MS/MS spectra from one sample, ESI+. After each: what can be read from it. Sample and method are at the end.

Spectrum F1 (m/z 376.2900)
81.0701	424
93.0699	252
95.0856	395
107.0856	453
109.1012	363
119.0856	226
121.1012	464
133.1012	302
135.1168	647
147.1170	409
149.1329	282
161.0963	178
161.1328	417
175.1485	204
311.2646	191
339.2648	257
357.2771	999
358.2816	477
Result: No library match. Formula: undetermined. By mass alone: 161.1328 C12H17+, 149.1329 C11H17+, 147.1170 C11H15+, 119.0856 C9H11+, 109.1012 C8H13+, 107.0856 C8H11+, 95.0856 C7H11+, 93.0699 C7H9+, 81.0701 C6H9+. RT = 271 s

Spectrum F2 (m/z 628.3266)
107.0492	903	C7H7O+
123.0441	522	C7H7O2+
131.0492	312	C9H7O+
133.0649	648	C9H9O+
149.0598	654	C9H9O2+
187.1119	448	C13H15O+
211.0756	259	C14H11O2+
223.0756	545	C15H11O2+
249.0905	234	C17H13O2+
277.1219	586	C19H17O2+
279.1375	370	C19H19O2+
295.1324	293	C19H19O3+
383.1638	234	C26H23O3+
385.1801	300	C26H25O3+
411.1959	242	C28H27O3+
435.2320	298	C31H31O2+
557.2693	975	C38H37O4+
575.2795	999	C38H39O5+
Result: C38H46NO7+; most likely C38H42O7 as [M+NH4]+. No structure assigned. (p = 0.88). RT = 277 s

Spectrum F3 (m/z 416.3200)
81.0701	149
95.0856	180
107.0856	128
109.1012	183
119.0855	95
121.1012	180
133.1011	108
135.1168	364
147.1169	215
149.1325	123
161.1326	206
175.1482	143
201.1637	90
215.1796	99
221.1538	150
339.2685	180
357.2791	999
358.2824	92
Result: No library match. Formula: undetermined. By mass alone: 161.1326 C12H17+, 149.1325 C11H17+, 147.1169 C11H15+, 119.0855 C9H11+, 109.1012 C8H13+, 107.0856 C8H11+, 95.0856 C7H11+, 81.0701 C6H9+. RT = 282 s

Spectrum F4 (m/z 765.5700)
107.0856	57	C8H11+
135.1167	51
145.1012	285	C11H13+
147.1171	64	C11H15+
149.1327	127	C11H17+
201.1638	67	C15H21+
215.1798	101	C16H23+
245.1544	57	C16H21O2+
309.2571	999	C23H33+
310.2606	97
319.2421	89	C24H31+
337.2523	265	C24H33O+
355.2636	834	C24H35O2+
356.2670	108
357.2786	133	C24H37O2+
373.2741	877	C24H37O3+
374.2771	77
391.2845	287	C24H39O4+
Result: Tentative composition C48H77O7+. (p = 0.66). RT = 282 s.
Ranked candidates for C48H76O7 [M+H]+: 29% CC(CCC(=O)OC1CCC2(C)C(CCC3C2CC(O)C2(C)C(C(C)CCC(=O)O)CCC32)C1)C1CCC2C3CCC4CC(O)CCC4(C)C3CC(=O)C12C; 4% CC(CCC(=O)O)C1CCC2C3C(O)CC4CC(OC(=O)CCC(C)C5CCC6C7CCC8CC(O)CCC8(C)C7CC(=O)C56C)CCC4(C)C3CCC12C (in silico); 67% other

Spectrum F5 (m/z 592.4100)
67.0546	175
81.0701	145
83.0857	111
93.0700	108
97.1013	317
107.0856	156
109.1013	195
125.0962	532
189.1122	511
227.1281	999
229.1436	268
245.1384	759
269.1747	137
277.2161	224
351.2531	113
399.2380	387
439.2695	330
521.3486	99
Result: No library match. Formula: undetermined. By mass alone: 109.1013 C8H13+, 107.0856 C8H11+, 97.1013 C7H13+, 93.0700 C7H9+, 83.0857 C6H11+, 81.0701 C6H9+, 67.0546 C5H7+. RT = 266 s

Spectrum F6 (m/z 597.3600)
81.0702	36	C6H9+
93.0701	29	C7H9+
97.1011	31	C7H13+
107.0856	46	C8H11+
109.0651	28	C7H9O+
109.1012	45	C8H13+
121.1013	37
125.0963	48
145.1014	28	C11H13+
211.0943	65	C9H13N3O3+•
269.1364	35
285.1307	368	C12H19N3O5+•
309.1661	38	C24H21+
309.2586	29	C23H33+
335.2190	93	C15H31N2O6+
353.2304	111
409.2567	221	C23H37O6+
597.3623	999	C33H49N4O6+ (precursor)
Result: Tentative composition C33H49N4O6+. A better scan would help confirm this. (p = 0.58). RT = 281 s.
Ranked candidates for C33H48N4O6 [M+H]+: 37% Stercobilinogen, CCC1C(=O)NC(Cc2[nH]c(Cc3[nH]c(CC4NC(=O)C(C)C4CC)c(C)c3CCC(=O)O)c(CCC(=O)O)c2C)C1C; 63% other

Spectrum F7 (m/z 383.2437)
57.0704	681	C4H9+
81.0701	529	C6H9+
85.0650	999	C5H9O+
93.0700	359	C7H9+
95.0856	533	C7H11+
107.0856	385	C8H11+
109.1013	657	C8H13+
119.0857	329	C9H11+
121.1013	378
133.1012	380
135.1169	332
137.0962	381	C9H13O+
145.1013	354	C11H13+
163.1119	332	C11H15O+
179.1069	432	C11H15O2+
207.1382	496	C13H19O2+
291.1951	778	C18H27O3+
365.2328	629	C21H33O5+
Result: A weak lead: MG 18:4;O2, C21H34O6, [M+H]+. (p = 0.54). RT = 275 s

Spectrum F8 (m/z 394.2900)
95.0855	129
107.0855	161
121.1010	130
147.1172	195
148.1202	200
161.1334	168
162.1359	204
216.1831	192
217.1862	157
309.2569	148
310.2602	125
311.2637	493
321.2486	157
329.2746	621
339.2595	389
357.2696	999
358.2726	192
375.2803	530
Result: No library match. Formula: undetermined. By mass alone: 161.1334 C12H17+, 147.1172 C11H15+, 107.0855 C8H11+, 95.0855 C7H11+. RT = 272 s

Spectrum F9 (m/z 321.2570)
81.0701	125	C6H9+
93.0699	77	C7H9+
95.0856	149	C7H11+
105.0699	133	C8H9+
107.0856	108	C8H11+
109.1012	120	C8H13+
121.1012	102
131.0856	73	C10H11+
133.1013	83
135.1169	84
137.0597	104
147.1168	89	C11H15+
159.1169	114	C12H15+
161.1325	87	C12H17+
173.1326	80	C13H17+
211.1481	81	C16H19+
303.2315	95
321.2576	999	C24H33+ (precursor)
Result: Tentative composition C24H33+. (p = 0.56). RT = 280 s

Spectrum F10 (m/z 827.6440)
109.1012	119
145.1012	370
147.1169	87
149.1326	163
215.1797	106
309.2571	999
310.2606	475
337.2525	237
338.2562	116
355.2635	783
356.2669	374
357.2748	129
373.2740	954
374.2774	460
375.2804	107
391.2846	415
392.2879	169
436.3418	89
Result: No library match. Formula: undetermined. By mass alone: 149.1326 C11H17+, 147.1169 C11H15+, 145.1012 C11H13+, 109.1012 C8H13+. RT = 282 s

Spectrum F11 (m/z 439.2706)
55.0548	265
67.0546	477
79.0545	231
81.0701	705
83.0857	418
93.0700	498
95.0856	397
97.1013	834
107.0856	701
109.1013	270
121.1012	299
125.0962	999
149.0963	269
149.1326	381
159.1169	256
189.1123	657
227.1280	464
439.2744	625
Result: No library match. Tentative formulas, best first: C24H39O7+ (score 0.33, explains 100%). By mass alone: 159.1169 C12H15+, 149.1326 C11H17+, 109.1013 C8H13+, 107.0856 C8H11+, 97.1013 C7H13+, 95.0856 C7H11+, 93.0700 C7H9+, 83.0857 C6H11+, 81.0701 C6H9+, 79.0545 C6H7+, 67.0546 C5H7+, 55.0548 C4H7+. RT = 270 s

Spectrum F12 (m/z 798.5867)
145.1012	42	C11H13+
147.1169	70	C11H15+
161.1326	73	C12H17+
201.1637	40
213.1637	39
215.1797	109	C16H23+
245.1536	39
259.1692	39
309.2571	272	C23H33+
319.2422	68	C24H31+
327.2681	452	C23H35O+
337.2524	247	C24H33O+
355.2635	722	C24H35O2+
356.2664	58
373.2740	999	C24H37O3+
374.2775	93
391.2845	861	C24H39O4+
392.2878	75
Result: Tentatively 12-Ketolithocholic acid, CC(CCC(=O)O)C1CCC2C3CCC4CC(O)CCC4(C)C3CC(=O)C12C or a related isomer (C24H38O4, [2M+NH4]+). Likely class: Steroids and steroid derivatives. This ion alone may not settle the call. (p = 0.70). RT = 273 s

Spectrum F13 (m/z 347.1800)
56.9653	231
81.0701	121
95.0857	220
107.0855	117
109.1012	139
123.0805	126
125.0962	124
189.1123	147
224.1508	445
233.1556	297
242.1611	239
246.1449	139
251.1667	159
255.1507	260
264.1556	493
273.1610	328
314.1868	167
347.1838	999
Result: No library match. Formula: undetermined. By mass alone: 109.1012 C8H13+, 107.0855 C8H11+, 95.0857 C7H11+, 81.0701 C6H9+. RT = 269 s

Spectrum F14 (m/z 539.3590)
69.0339	137	C4H5O+
81.0701	159	C6H9+
83.0857	119	C6H11+
93.0700	121	C7H9+
95.0856	139	C7H11+
97.1013	223	C7H13+
107.0856	165	C8H11+
109.1013	130	C8H13+
125.0962	296
135.1169	131
147.1170	144	C11H15+
149.1326	122	C11H17+
161.1326	133	C12H17+
189.1122	169	C9H17O4+
227.1279	205	C12H19O4+
245.1382	132	C12H21O5+
277.2160	170	C18H29O2+
357.2792	999	C24H37O2+
Result: Tentative composition C30H51O8+. A better scan would help confirm this. (p = 0.84). RT = 266 s

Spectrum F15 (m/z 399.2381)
55.0548	162	C4H7+
67.0546	620	C5H7+
81.0701	276	C6H9+
83.0857	224	C6H11+
93.0699	175	C7H9+
95.0856	266	C7H11+
97.1013	566	C7H13+
107.0855	285	C8H11+
109.1013	999	C8H13+
119.0856	174	C9H11+
121.1012	132
125.0962	766
147.1169	126	C11H15+
149.1326	118	C11H17+
173.1174	183	C9H17O3+
189.1122	487	C9H17O4+
227.1279	479	C12H19O4+
399.2382	486	C21H35O7+ (precursor)
Result: Tentative composition C21H35O7+. A better scan would help confirm this. (p = 0.76). RT = 270 s

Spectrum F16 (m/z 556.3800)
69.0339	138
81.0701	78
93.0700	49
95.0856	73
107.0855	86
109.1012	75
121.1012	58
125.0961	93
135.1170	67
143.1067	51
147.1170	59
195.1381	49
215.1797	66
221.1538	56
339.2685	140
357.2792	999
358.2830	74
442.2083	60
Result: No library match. Tentative formulas, best first: C37H50NO3+ (score 0.15, explains 91%). By mass alone: 147.1170 C11H15+, 109.1012 C8H13+, 107.0855 C8H11+, 95.0856 C7H11+, 81.0701 C6H9+. RT = 275 s

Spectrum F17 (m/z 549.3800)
67.0547	33	C5H7+
81.0701	58	C6H9+
83.0857	52	C6H11+
93.0702	33	C7H9+
95.0857	49	C7H11+
97.1013	48	C7H13+
107.0856	52	C8H11+
109.1012	41	C8H13+
111.0808	35	C7H11O+
121.1011	35
125.0961	79
126.0551	54
173.1183	36	C9H17O3+
180.1020	128
189.1130	34	C9H17O4+
193.1206	35
227.1276	41	C12H19O4+
549.3782	999	C32H53O7+ (precursor)
Result: Composition C32H53O7+; not identified further. This ion alone may not settle the call. (p = 0.91). RT = 278 s

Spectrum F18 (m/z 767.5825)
81.0700	65	C6H9+
95.0855	65	C7H11+
107.0855	56	C8H11+
109.1012	71	C8H13+
121.1012	79
135.1168	141
147.1169	102	C11H15+
149.1326	74	C11H17+
161.1326	94	C12H17+
175.1481	72	C13H19+
201.1637	55	C15H21+
215.1796	74	C16H23+
243.2106	55	C18H27+
261.1846	69	C17H25O2+
321.2571	69	C24H33+
339.2683	165	C24H35O+
357.2790	999	C24H37O2+
358.2822	128
Result: Tentatively CC(CCC(=O)OC1CCC2(C)C(CCC3C2CC(O)C2(C)C(C(C)CCC(=O)O)CCC32)C1)C1CCC2C3CCC4CC(O)CCC4(C)C3CC(O)C12C or a related isomer (C48H78O7, [M+H]+). Likely class: Steroids and steroid derivatives. (p = 0.51). RT = 280 s

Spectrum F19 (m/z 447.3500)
81.0701	495	C6H9+
93.0702	407	C7H9+
95.0856	780	C7H11+
107.0857	579	C8H11+
109.1012	573	C8H13+
119.0854	368	C9H11+
121.1013	505
125.0961	447
133.1013	410
135.1167	474
147.1169	532	C11H15+
187.1484	480	C14H19+
347.2735	459	C26H35+
349.2889	581	C26H37+
365.2844	885	C26H37O+
383.2959	464	C26H39O2+
393.2782	480
411.2893	999
Result: Tentative composition C28H47O4+. The call may need more than this one scan. (p = 0.70). RT = 284 s.
Ranked candidates for C28H46O4 [M+H]+: 26% 13'-Carboxy-gamma-tocopherol, Cc1c(O)cc2c(c1C)OC(C)(CCCC(C)CCCC(C)CCCC(C)C(=O)O)CC2; 4% COc1cc(C)c2c(c1)CCC(C)(CCCC(C)CCCC(C)CCCC(C)C(=O)O)O2; 4% CC1=C(C)C(=O)C(CCC(C)CCCC(C)CCCC(C)CCCC(C)C(=O)O)=CC1=O; 66% other

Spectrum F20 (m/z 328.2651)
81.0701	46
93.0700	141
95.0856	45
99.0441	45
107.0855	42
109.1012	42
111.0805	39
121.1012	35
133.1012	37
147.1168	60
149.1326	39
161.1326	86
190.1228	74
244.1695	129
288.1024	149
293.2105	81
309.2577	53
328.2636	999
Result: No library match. Formula: undetermined. By mass alone: 161.1326 C12H17+, 149.1326 C11H17+, 147.1168 C11H15+, 109.1012 C8H13+, 107.0855 C8H11+, 95.0856 C7H11+, 93.0700 C7H9+, 81.0701 C6H9+. RT = 275 s

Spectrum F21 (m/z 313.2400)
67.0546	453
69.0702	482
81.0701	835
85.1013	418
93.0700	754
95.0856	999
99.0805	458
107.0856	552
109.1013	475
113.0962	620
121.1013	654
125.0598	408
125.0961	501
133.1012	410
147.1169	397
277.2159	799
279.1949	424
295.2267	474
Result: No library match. Formula: undetermined. By mass alone: 109.1013 C8H13+, 107.0856 C8H11+, 95.0856 C7H11+, 93.0700 C7H9+, 85.1013 C6H13+, 81.0701 C6H9+, 69.0702 C5H9+, 67.0546 C5H7+. RT = 271 s

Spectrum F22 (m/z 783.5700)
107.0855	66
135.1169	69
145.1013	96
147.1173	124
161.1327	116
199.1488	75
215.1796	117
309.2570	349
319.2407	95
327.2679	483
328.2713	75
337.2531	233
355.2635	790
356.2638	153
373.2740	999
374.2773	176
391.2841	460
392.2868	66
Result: Tentative composition C48H77O8+. What was isolated is the M+2 isotope of that ion. (p = 0.81). RT = 274 s

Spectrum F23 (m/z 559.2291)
59.0497	26	C3H7O+
81.0701	26	C6H9+
83.0856	20	C6H11+
93.0702	21	C7H9+
95.0856	25	C7H11+
97.1012	21	C7H13+
107.0855	34	C8H11+
109.1013	30	C8H13+
121.1013	22
125.0963	52
143.1067	24	C8H15O2+
189.1123	21	C9H17O4+
227.1278	22	C12H19O4+
247.0726	43	C15H12NaO2+
320.1382	280	C19H21NaO3+•
321.1423	27
359.2864	23
559.2310	999	C31H36NaO8+ (precursor)
Result: C31H36NaO8+; most likely C31H36O8 as [M+Na]+. No structure assigned. This ion alone may not settle the call. (p = 0.87). RT = 272 s

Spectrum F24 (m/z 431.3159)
81.0701	461	C6H9+
93.0700	323	C7H9+
95.0856	590	C7H11+
107.0855	450	C8H11+
109.1012	540	C8H13+
119.0856	307	C9H11+
121.1013	436
133.0649	999	C9H9O+
133.1012	344
135.1169	326
145.1013	387	C11H13+
147.1169	357	C11H15+
149.0962	366	C10H13O+
159.1168	270	C12H15+
161.1328	287	C12H17+
287.1997	270	C19H27O2+
395.2940	577	C27H39O2+
413.3053	749	C27H41O3+
Result: Tentatively CC(CCCC(C)C1CCC2C3C(O)CC4=CC(=O)CCC4(C)C3CCC12C)C(=O)O or a related isomer (C27H42O4, [M+H]+). A better scan would help confirm this. (p = 0.70). RT = 278 s.
Ranked candidates for C27H42O4 [M+H]+: 40% CC(CCCC(C)C1CCC2C3C(O)CC4=CC(=O)CCC4(C)C3CCC12C)C(=O)O; 5% CC(CCCC(C)C1(O)CCC2C3CCC4=CC(=O)CCC4(C)C3CCC21C)C(=O)O; 5% CC(CCCC(C)C1C(O)CC2C3CC=C4CC(=O)CCC4(C)C3CCC21C)C(=O)O; 3% CC(CCCC(C)C1CCC2C3CCC4=CC(=O)C(O)CC4(C)C3CCC12C)C(=O)O; 47% other

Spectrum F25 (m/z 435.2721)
81.0701	136	C6H9+
93.0700	94	C7H9+
95.0856	196	C7H11+
107.0856	118	C8H11+
109.1013	198	C8H13+
119.0856	109	C9H11+
121.1012	120
125.0963	120
135.1170	103
145.1013	97	C11H13+
147.1170	94	C11H15+
213.1640	111	C16H21+
227.1280	175	C12H19O4+
245.1381	108	C12H21O5+
381.3186	122
399.3286	146
417.3389	114
435.2755	999	C25H39O6+ (precursor)
Result: Composition C25H39O6+; not identified further. A better scan would help confirm this. (p = 0.94). RT = 271 s

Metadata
Species: Homo sapiens
MS platform: Q Exactive
Study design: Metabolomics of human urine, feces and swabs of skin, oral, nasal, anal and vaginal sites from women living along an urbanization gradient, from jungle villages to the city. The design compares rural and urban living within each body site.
Clinical group: healthy
Extract: ethanol-water (9:1)
Method: C18 positive ESI, Q Exactive
Material: feces
Data set: Amerindians UrbanizationGradient
Repository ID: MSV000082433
